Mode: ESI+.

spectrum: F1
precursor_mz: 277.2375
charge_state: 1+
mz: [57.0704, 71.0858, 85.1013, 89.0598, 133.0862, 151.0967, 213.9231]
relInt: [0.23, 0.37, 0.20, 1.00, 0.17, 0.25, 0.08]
ion: ["C4H9+", "C5H11+", "C6H13+ loss of C9H20O4", null, null, "C6H15O4+ loss of C9H18", null]
Assignment: [M+H]+ of C15H32O4; best candidate, uncertain: 2-[2-(2-nonoxyethoxy)ethoxy]ethanol, CCCCCCCCCOCCOCCOCCO. (p = 0.66). tR 5.0 min.
Chance of each structure for C15H32O4 [M+H]+: 66% 2-[2-(2-nonoxyethoxy)ethoxy]ethanol, CCCCCCCCCOCCOCCOCCO; 34% something else

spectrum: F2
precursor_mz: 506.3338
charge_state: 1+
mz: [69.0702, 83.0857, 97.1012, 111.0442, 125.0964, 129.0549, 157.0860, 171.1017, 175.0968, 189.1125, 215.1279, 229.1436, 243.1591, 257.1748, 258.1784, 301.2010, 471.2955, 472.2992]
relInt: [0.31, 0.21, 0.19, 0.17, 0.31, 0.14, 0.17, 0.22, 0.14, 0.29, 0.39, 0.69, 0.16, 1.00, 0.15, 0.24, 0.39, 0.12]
ion: ["C5H9+", "C6H11+", "C7H13+", "C6H7O2+", "C8H13O+", "C6H9O3+", "C8H13O3+", "C9H15O3+", "C8H15O4+", "C9H17O4+", "C11H19O4+", "C12H21O4+", "C13H23O4+", "C14H25O4+", null, "C16H29O5+", "C25H43O8+ loss of H2O + NH3", null]
Assignment: Tentative composition C25H48NO9+. (p = 0.69). tR 4.9 min.

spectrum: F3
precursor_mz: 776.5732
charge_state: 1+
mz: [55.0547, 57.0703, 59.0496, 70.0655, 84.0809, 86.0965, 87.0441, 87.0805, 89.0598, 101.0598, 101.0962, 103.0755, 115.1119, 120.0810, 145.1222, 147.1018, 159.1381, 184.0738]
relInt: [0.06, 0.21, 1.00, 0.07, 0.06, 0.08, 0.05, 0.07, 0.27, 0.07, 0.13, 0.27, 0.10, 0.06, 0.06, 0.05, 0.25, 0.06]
ion: ["C4H7+", "C4H9+", "C3H7O+", null, null, null, "C4H7O2+", "C5H11O+", "C4H9O2+", "C5H9O2+", "C6H13O+", "C5H11O2+", "C7H15O+", null, "C8H17O2+", "C7H15O3+", "C9H19O2+", null]
Assignment: C38H82NO14+; most likely C38H78O14 as [M+NH4]+. No structure assigned. (p = 0.77). tR 5.2 min.

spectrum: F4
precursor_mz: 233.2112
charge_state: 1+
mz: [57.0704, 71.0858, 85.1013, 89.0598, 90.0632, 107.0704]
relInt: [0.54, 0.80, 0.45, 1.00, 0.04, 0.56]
ion: ["C4H9+ loss of C9H20O3", "C5H11+ loss of C8H18O3", "C6H13+ loss of C7H16O3", null, null, "C4H11O3+ loss of C9H18"]
Assignment: [M+H]+ of C13H28O3; best candidate, uncertain: 2-(2-nonoxyethoxy)ethanol, CCCCCCCCCOCCOCCO. (p = 0.57). tR 5.0 min.
Chance of each structure for C13H28O3 [M+H]+: 57% 2-(2-nonoxyethoxy)ethanol, CCCCCCCCCOCCOCCO; 4% 2-[2-(7-methyloctoxy)ethoxy]ethanol, CC(C)CCCCCCOCCOCCO; 39% something else

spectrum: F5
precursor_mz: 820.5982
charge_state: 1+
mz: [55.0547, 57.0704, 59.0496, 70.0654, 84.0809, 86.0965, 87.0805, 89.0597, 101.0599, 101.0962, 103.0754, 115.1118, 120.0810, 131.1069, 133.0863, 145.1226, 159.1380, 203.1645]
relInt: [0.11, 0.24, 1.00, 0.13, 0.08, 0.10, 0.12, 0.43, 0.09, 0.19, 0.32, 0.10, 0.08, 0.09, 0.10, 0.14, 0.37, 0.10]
ion: ["C4H7+", "C4H9+", "C3H7O+", null, null, null, "C5H11O+", "C4H9O2+", "C5H9O2+", "C6H13O+", "C5H11O2+", "C7H15O+", null, "C7H15O2+", "C6H13O3+", "C8H17O2+", "C9H19O2+", "C11H23O3+"]
Assignment: Tentative composition C40H86NO15+. (p = 0.58). tR 5.2 min.

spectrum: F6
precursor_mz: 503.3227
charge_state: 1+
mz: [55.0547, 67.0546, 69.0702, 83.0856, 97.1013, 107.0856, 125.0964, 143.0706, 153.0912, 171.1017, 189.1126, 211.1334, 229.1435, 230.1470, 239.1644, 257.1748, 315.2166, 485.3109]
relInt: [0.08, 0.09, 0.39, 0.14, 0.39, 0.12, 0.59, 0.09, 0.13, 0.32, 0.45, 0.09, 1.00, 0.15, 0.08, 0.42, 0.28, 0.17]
ion: ["C4H7+", "C5H7+", "C5H9+", "C6H11+", "C7H13+", "C8H11+", "C8H13O+", "C7H11O3+", "C9H13O2+", "C9H15O3+", "C9H17O4+", "C12H19O3+", "C12H21O4+", null, "C14H23O3+", "C14H25O4+", "C17H31O5+ loss of C9H16O4", "C26H45O8+ loss of H2O"]
Assignment: C26H47O9+; most likely C26H46O9 as [M+H]+. No structure assigned. (p = 0.79). tR 5.1 min.

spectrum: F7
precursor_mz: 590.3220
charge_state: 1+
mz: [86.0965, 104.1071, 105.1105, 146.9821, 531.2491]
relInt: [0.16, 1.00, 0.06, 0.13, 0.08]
ion: ["C5H12N+", "C5H14NO+", null, "C2H5NaO4P+", "C27H41NaO7P+ loss of C3H9N"]
Assignment: Tentatively the lipid LPC 22:6 (C30H50NO7P, [M+Na]+). (p = 0.69). tR 5.1 min.

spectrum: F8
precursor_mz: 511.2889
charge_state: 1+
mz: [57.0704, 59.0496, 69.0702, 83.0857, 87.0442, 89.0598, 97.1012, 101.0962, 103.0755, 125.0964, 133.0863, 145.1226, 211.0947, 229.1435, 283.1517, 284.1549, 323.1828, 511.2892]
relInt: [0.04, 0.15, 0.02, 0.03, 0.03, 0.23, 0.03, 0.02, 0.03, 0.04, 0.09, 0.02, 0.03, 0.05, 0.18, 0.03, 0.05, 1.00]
ion: ["C4H9+", "C3H7O+", "C5H9+", "C6H11+", "C4H7O2+", "C4H9O2+", "C7H13+", "C6H13O+", "C5H11O2+", "C8H13O+", "C6H13O3+", "C8H17O2+", "C9H16NaO4+", "C12H21O4+", "C13H24NaO5+", null, "C16H28NaO5+ loss of C9H16O4", "precursor"]
Assignment: C25H44NaO9+; most likely C25H44O9 as [M+Na]+. No structure assigned. This ion alone may not settle the call. (p = 0.84). tR 4.9 min.

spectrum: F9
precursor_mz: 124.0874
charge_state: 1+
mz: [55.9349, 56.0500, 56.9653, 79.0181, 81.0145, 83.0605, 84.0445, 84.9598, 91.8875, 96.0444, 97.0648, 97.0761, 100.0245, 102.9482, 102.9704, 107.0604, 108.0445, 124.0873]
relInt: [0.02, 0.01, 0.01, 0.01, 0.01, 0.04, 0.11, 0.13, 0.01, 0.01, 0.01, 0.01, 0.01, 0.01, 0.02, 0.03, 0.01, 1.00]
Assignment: Tentative composition C6H10N3+. This spectrum alone may not be enough to confirm it. tR 5.2 min.

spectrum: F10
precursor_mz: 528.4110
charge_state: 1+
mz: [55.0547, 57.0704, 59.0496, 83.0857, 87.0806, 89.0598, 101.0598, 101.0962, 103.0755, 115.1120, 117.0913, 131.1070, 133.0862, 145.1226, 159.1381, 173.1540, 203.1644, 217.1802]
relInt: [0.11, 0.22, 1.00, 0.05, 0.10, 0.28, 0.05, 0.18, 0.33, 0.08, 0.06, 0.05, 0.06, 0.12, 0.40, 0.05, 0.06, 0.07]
ion: ["C4H7+", "C4H9+", "C3H7O+", "C6H11+", "C5H11O+", "C4H9O2+", "C5H9O2+", "C6H13O+", "C5H11O2+", "C7H15O+", "C6H13O2+", "C7H15O2+", "C6H13O3+", "C8H17O2+", "C9H19O2+", "C10H21O2+", "C11H23O3+", "C12H25O3+"]
Assignment: C26H58NO9+; most likely C26H54O9 as [M+NH4]+. No structure assigned. (p = 0.88). tR 4.9 min.

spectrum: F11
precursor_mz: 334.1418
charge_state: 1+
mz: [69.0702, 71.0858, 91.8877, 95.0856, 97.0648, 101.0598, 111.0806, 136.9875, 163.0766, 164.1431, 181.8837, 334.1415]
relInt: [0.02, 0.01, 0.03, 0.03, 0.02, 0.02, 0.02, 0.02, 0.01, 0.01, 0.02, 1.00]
ion: ["C5H9+", "C5H11+", null, "C7H11+", "C6H9O+", "C5H9O2+", "C7H11O+", null, null, "C11H18N+ loss of C8H3NaO3", null, "precursor"]
Assignment: Composition C19H21NNaO3+; not identified further. This ion alone may not settle the call. (p = 0.97). tR 5.0 min.

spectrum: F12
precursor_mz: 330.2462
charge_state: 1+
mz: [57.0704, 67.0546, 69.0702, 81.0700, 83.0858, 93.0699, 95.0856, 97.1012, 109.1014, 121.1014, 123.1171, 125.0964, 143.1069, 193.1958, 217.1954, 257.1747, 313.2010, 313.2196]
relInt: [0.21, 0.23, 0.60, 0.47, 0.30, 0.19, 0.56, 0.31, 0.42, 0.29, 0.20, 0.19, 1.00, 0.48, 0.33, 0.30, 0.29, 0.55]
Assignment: Tentative formulas, best first: C18H36NO2S+ 0.44. Neutral losses: NH3 to 313.2196. Fragments with one fitting formula: 143.1069 C8H15O2+, 125.0964 C8H13O+, 123.1171 C9H15+, 121.1014 C9H13+, 109.1014 C8H13+, 97.1012 C7H13+, 95.0856 C7H11+, 93.0699 C7H9+, 83.0858 C6H11+, 81.0700 C6H9+, 69.0702 C5H9+, 67.0546 C5H7+, 57.0704 C4H9+. tR 4.8 min.

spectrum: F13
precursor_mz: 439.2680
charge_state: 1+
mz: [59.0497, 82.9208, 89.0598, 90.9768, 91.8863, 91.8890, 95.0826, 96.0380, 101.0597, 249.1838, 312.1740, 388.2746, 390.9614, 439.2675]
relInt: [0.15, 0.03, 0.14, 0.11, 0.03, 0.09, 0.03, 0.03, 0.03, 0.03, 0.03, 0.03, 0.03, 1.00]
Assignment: Fragments with one fitting formula: 101.0597 C5H9O2+, 89.0598 C4H9O2+, 59.0497 C3H7O+. tR 5.0 min.

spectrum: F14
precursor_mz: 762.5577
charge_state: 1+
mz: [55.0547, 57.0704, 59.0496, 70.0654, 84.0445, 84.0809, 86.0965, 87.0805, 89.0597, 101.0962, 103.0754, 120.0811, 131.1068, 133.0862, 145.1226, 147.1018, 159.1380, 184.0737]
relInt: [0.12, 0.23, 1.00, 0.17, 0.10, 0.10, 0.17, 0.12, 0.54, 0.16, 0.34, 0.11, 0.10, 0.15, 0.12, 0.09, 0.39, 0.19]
ion: ["C4H7+", "C4H9+", "C3H7O+", null, null, null, null, "C5H11O+", "C4H9O2+", "C6H13O+", "C5H11O2+", null, "C7H15O2+", "C6H13O3+", "C8H17O2+", "C7H15O3+", "C9H19O2+", "C9H12O4+•"]
Assignment: Tentative composition C37H80NO14+. (p = 0.74). tR 4.9 min.

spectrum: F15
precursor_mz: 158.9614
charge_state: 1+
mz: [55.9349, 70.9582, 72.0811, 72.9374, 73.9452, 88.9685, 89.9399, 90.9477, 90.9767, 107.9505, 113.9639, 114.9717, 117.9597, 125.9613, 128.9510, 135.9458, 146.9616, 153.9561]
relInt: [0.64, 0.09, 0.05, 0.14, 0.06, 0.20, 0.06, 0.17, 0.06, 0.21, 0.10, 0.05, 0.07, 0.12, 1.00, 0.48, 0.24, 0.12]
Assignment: Likely inorganic or metal-containing ion. (p = 0.80). tR 5.1 min.

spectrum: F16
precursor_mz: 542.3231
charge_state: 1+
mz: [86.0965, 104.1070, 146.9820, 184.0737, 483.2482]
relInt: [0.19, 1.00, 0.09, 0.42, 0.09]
ion: ["C5H12N+", "C5H14NO+", null, "C5H15NO4P+", null]
Assignment: Likely the lipid LPC 20:5 (C28H48NO7P, [M+H]+). (p = 0.79). tR 5.1 min.

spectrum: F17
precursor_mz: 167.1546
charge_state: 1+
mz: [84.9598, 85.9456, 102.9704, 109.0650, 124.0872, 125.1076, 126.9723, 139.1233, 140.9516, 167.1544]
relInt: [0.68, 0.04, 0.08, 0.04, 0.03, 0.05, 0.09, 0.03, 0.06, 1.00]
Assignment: Tentative composition C10H19N2+. This spectrum alone may not be enough to confirm it. tR 5.2 min.

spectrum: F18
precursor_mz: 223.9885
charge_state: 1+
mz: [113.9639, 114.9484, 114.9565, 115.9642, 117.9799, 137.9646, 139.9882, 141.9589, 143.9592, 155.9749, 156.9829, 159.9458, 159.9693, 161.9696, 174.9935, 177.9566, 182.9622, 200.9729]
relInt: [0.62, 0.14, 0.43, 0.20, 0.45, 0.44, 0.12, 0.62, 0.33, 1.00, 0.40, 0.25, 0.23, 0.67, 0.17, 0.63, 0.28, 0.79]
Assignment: Likely inorganic or metal-containing ion. (p = 0.65). tR 4.9 min.

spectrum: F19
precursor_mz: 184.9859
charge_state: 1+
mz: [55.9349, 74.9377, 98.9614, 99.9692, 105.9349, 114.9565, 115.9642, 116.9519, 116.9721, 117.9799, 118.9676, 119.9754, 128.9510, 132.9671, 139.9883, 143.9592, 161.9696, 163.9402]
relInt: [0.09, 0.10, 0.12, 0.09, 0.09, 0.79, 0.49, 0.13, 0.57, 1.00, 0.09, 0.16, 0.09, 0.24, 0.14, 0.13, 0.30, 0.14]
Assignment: Likely inorganic or metal-containing ion. (p = 0.80). tR 4.8 min.

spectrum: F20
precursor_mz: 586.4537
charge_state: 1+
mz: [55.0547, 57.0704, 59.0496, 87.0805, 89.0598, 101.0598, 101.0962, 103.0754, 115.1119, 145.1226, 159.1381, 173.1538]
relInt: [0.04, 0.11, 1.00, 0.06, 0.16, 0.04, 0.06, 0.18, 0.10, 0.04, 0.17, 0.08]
ion: ["C4H7+", "C4H9+", "C3H7O+", "C5H11O+", "C4H9O2+", "C5H9O2+", "C6H13O+", "C5H11O2+", "C7H15O+", "C8H17O2+", "C9H19O2+", "C10H21O2+"]
Assignment: C29H64NO10+; most likely C29H60O10 as [M+NH4]+. No structure assigned. Likely class: Organooxygen compounds. (p = 0.89). tR 5.2 min.

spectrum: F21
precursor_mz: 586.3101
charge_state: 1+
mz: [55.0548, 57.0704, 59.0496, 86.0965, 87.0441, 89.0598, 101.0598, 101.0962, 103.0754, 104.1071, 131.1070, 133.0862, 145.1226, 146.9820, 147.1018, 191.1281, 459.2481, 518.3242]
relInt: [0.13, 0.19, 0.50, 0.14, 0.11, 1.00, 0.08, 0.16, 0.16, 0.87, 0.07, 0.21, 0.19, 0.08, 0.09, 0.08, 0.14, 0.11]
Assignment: Fragments with one fitting formula: 147.1018 C7H15O3+, 145.1226 C8H17O2+, 133.0862 C6H13O3+, 131.1070 C7H15O2+, 104.1071 C5H14NO+, 103.0754 C5H11O2+, 101.0962 C6H13O+, 101.0598 C5H9O2+, 89.0598 C4H9O2+, 87.0441 C4H7O2+, 86.0965 C5H12N+, 59.0496 C3H7O+, 57.0704 C4H9+, 55.0548 C4H7+. tR 5.2 min.

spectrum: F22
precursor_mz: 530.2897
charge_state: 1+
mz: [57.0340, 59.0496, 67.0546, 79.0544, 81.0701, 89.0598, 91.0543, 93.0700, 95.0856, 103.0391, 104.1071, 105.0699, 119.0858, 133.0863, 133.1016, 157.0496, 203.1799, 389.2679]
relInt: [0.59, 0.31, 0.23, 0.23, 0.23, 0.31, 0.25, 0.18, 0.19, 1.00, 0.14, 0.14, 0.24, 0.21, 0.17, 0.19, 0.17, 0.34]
ion: ["C3H5O+", "C3H7O+", "C5H7+", "C6H7+", "C6H9+", "C4H9O2+", "C7H7+", "C7H9+", "C7H11+", "C4H7O3+", "C5H14NO+", "C8H9+", "C9H11+", "C6H13O3+", "C10H13+", "C7H9O4+", "C15H23+", null]
Assignment: Tentative composition C26H45NO8P+. tR 5.2 min.

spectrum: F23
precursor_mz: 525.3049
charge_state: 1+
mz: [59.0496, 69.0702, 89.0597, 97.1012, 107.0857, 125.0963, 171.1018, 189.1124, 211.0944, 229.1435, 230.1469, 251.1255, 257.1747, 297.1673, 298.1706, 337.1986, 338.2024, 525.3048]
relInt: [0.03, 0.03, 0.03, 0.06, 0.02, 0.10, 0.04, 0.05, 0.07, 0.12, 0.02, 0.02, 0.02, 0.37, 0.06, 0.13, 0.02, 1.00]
ion: ["C3H7O+", "C5H9+", "C4H9O2+", "C7H13+", "C8H11+", "C8H13O+", "C9H15O3+", "C9H17O4+", "C9H16NaO4+", "C12H21O4+", null, "C12H20NaO4+", "C14H25O4+", "C14H26NaO5+", null, "C17H30NaO5+ loss of C9H16O4", null, "precursor"]
Assignment: Tentative composition C26H46NaO9+. This ion alone may not settle the call. (p = 0.74). tR 5.1 min.

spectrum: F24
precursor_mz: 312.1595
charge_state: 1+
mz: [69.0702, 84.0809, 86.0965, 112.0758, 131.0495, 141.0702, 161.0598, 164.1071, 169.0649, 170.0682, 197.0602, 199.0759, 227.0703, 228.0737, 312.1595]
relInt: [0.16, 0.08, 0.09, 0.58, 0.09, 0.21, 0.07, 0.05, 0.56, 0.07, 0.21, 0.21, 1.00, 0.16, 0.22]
ion: ["C5H9+", "C5H10N+ tetrahydropyridinium (piperidine type)", "C5H12N+ (*N1CCCCC1)", "C6H10NO+ (*C(=O)N1CCCCC1)", "C9H7O+ loss of C10H15NO2", "C11H9+ loss of C8H13NO3", "C10H9O2+ loss of C9H13NO", "C10H14NO+ (*C=CC=CC(=O)N1CCCCC1)", "C12H9O+ loss of C7H13NO2", null, "C13H9O2+ loss of C6H13NO", "C13H11O2+ (*C=CC=CC=Cc1ccc2c(c1)OCO2)", "C14H11O3+ (*C(=O)C=CC=CC=Cc1ccc2c(c1)OCO2)", null, "precursor"]
Assignment: Likely Piperettine, O=C(C=CC=CC=Cc1ccc2c(c1)OCO2)N1CCCCC1 (C19H21NO3, [M+H]+). (p = 0.72). tR 5.0 min.
Chance of each structure for C19H21NO3 [M+H]+: 72% Piperettine, O=C(C=CC=CC=Cc1ccc2c(c1)OCO2)N1CCCCC1; 28% something else

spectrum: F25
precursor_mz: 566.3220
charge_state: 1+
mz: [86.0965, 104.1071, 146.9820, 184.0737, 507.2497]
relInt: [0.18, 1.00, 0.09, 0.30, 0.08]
ion: ["C5H12N+", "C5H14NO+", "C2H5NaO4P+", null, "C25H41NaO7P+ loss of C3H9N"]
Assignment: C28H50NNaO7P+; most likely C28H50NO7P as [M+Na]+. No structure assigned. Likely class: Glycerophospholipids. (p = 0.97). tR 5.1 min.

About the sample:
Source: Homo sapiens
Acquired on: Q Exactive
Study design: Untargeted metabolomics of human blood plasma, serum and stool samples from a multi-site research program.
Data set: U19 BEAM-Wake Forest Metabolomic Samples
Keywords: Serum, Plasma, Fecal
